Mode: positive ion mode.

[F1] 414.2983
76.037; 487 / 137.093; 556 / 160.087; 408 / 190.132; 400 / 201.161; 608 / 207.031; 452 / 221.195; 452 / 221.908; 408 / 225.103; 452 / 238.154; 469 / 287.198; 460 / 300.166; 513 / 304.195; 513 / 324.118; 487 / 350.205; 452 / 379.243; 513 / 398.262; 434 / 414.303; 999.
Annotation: Best ion formula, uncertain: C26H40NO3+. Possibly formed in the source. Much of the strong signal is not assigned to this ion. Eluted at 4.9 min.

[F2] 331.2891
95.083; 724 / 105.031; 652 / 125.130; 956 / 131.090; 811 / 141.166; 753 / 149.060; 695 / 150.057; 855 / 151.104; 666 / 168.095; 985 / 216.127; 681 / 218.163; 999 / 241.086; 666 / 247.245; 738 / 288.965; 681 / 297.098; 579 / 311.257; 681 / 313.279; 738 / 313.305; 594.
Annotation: Mass differences fit H2O to 313.279. Eluted at 7.4 min.

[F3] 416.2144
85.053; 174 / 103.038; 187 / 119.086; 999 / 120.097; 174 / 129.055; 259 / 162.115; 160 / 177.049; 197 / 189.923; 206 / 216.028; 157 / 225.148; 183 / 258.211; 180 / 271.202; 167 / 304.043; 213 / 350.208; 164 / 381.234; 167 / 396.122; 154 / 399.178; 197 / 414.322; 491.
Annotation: Best ion formula, uncertain: C24H31O6+. The selected precursor is its M+1 isotope peak. Eluted at 5.4 min.

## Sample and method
Species: Homo sapiens
Mass spectrometer: maXis
Method: C18 positive ESI, maXis Q-TOF
Treatment: personal products resumed
Material: skin swab, Armpit
Clinical group: healthy
Time: week 9
Project: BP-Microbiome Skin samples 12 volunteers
